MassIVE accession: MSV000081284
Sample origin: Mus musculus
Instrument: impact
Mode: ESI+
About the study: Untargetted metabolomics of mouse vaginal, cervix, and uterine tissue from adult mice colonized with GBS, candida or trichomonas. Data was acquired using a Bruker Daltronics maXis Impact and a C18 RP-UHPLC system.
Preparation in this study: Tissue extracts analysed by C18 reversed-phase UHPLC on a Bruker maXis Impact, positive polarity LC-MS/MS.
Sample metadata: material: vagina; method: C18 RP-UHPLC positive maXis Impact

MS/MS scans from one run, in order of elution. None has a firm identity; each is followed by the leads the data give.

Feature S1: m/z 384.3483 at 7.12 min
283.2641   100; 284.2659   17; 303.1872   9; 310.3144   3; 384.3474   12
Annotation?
Tentative composition C23H46NO3+. Estimated probability 0.85.
Assigned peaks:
  m/z 283.2641 C18H35O2+
  m/z 384.3474 precursor

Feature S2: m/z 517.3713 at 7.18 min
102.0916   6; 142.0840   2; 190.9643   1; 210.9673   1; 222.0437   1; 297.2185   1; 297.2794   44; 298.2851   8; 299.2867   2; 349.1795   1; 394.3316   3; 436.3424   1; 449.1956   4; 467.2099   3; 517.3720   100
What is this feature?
Tentative composition C26H54NaO8+. This ion alone may not settle the call. Estimated probability 0.71.
Assigned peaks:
  m/z 297.2794 C19H37O2+
  m/z 517.3720 precursor

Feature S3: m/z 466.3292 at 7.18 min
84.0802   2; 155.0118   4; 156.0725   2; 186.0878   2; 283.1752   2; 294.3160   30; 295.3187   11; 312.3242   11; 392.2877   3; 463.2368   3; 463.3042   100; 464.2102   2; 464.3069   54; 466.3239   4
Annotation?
The ion is C23H49NO6P+. This scan alone may not settle the call.

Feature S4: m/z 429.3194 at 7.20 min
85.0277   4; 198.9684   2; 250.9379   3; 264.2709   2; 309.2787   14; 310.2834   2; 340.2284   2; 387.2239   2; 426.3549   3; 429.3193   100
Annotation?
Tentative composition C24H45O6+. This scan alone may not settle the call. Estimated probability 0.72.
Assigned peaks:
  m/z 85.0277 C4H5O2+
  m/z 309.2787 C20H37O2+
  m/z 429.3193 precursor

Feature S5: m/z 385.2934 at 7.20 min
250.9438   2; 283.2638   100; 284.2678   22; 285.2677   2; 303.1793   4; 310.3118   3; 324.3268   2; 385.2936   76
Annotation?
Formula candidates: C22H41O5+ (score 0.15, explains 44%). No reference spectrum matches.

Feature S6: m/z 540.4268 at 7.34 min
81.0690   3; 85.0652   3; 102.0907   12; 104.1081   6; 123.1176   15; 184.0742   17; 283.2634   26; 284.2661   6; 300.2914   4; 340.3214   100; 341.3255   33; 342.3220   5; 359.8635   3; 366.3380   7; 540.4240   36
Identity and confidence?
Likely formula C31H57NO6 ([M+H]+, ion C31H58NO6+). Estimated probability 0.81.
Assigned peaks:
  m/z 102.0907 C5H12NO+
  m/z 123.1176 C9H15+
  m/z 283.2634 C18H35O2+
  m/z 340.3214 C21H42NO2+
  m/z 366.3380 C23H44NO2+
  m/z 540.4240 precursor
Candidates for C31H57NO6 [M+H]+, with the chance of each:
  CCCCCCCCCCCCCCCC(=O)OCCN1C(C)(C)CC(OC(=O)CCC(=O)O)CC1(C)C (in silico): 23%
  none of these: 77%

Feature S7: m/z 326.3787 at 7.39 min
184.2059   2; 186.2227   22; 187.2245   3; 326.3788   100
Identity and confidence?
The ion is C22H48N+. This scan alone may not settle the call.

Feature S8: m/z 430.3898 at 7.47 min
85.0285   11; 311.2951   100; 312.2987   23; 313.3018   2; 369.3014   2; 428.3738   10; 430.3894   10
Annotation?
Tentative composition C25H52NO4+. Estimated probability 0.69.
Assigned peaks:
  m/z 85.0285 C4H5O2+
  m/z 311.2951 C20H39O2+
  m/z 430.3894 precursor
Candidates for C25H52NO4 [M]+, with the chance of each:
  bis(2-hydroxyethyl)-methyl-(2-octadecanoyloxyethyl)azanium, CCCCCCCCCCCCCCCCCC(=O)OCC[N+](C)(CCO)CCO: 21%
  none of these: 79%

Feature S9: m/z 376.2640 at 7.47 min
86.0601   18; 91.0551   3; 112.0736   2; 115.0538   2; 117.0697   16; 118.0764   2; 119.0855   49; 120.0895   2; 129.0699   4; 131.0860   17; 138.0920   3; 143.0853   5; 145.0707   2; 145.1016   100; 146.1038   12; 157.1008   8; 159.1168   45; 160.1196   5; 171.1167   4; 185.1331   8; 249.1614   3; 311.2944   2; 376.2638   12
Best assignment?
Tentative composition C26H34NO+. Estimated probability 0.58.
Assigned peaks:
  m/z 86.0601 C4H8NO+
  m/z 117.0697 C9H9+
  m/z 119.0855 C9H11+
  m/z 129.0699 C10H9+
  m/z 131.0860 C10H11+
  m/z 143.0853 C11H11+
  m/z 145.1016 C11H13+
  m/z 157.1008 C12H13+
  m/z 159.1168 C12H15+
  m/z 185.1331 C14H17+
  m/z 376.2638 precursor

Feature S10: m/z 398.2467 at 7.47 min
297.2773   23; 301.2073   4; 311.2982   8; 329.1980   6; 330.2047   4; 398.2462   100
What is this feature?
Tentative composition C21H37NO4P+.

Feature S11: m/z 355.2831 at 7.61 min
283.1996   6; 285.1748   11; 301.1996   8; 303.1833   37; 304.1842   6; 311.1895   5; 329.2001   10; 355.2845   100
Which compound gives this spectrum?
Tentative composition C21H39O4+. This scan alone may not settle the call.

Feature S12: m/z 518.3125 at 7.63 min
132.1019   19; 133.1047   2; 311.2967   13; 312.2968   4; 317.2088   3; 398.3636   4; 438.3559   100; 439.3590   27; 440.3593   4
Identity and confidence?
Likely formula C24H49NO7S ([M+Na]+, ion C24H49NNaO7S+). Estimated probability 0.89.
Assigned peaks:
  m/z 132.1019 C6H14NO2+
  m/z 438.3559 C24H49NNaO4+ loss of SO3
Candidates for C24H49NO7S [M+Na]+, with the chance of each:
  CCCCCCCCCCCCCCCCCC(=O)OCCN(CCO)CCOS(=O)(=O)O (in silico): 21%
  none of these: 79%

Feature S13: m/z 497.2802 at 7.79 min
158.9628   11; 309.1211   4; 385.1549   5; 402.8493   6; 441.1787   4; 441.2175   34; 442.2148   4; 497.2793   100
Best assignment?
[M+H]+ of C24H40N4O5S; best candidate, uncertain: Cc1c(C)c(S(=O)(=O)NC(N)=NCCCC(N)C(=O)OC(C)(C)C)c(C)c2c1OC(C)(C)CC2. This scan alone may not settle the call. Estimated probability 0.53.
Assigned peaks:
  m/z 158.9628 C4HNO4S+•
  m/z 309.1211 C10H21N4O5S+
  m/z 385.1549 C16H25N4O5S+
  m/z 441.2175 C20H33N4O5S+ loss of C4H8
  m/z 497.2793 precursor
Candidates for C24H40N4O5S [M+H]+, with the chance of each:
  Cc1c(C)c(S(=O)(=O)NC(N)=NCCCC(N)C(=O)OC(C)(C)C)c(C)c2c1OC(C)(C)CC2: 53%
  none of these: 47%

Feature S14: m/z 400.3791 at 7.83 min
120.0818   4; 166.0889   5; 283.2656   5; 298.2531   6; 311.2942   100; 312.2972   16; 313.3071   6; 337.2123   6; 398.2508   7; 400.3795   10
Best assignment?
Tentative composition C24H50NO3+. This scan alone may not settle the call. Estimated probability 0.84.
Assigned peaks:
  m/z 311.2942 C20H39O2+ loss of C4H11NO
  m/z 400.3795 precursor
Candidates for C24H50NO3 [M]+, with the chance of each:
  2-hydroxyethyl-dimethyl-(2-octadecanoyloxyethyl)azanium, CCCCCCCCCCCCCCCCCC(=O)OCC[N+](C)(C)CCO: 33%
  none of these: 67%

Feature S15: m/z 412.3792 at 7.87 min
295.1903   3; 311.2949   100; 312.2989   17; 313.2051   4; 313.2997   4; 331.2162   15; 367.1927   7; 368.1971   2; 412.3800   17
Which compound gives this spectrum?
Tentative composition C25H50NO3+. This ion alone may not settle the call. Estimated probability 0.52.
Assigned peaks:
  m/z 311.2949 C20H39O2+
  m/z 412.3800 precursor
